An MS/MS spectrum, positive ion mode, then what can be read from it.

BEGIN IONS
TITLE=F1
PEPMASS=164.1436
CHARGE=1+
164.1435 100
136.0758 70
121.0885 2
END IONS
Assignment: Ion formula C11H18N+; adduct and structure open. This scan alone may not settle the call. Retention 98 s.

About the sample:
Species: Cucumis melo (melon)
Mass spectrometer: Q Exactive
Study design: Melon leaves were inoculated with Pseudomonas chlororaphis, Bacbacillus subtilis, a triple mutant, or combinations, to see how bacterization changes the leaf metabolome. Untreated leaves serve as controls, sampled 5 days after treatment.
Material: leaves
Treatment: co-inoculation Pseudomonas chlororaphis 1606 + Bacillus subtilis triple mutant
Time: 5 days
Dataset: bacterized leaves
Keywords: Leaves changes after bacterization
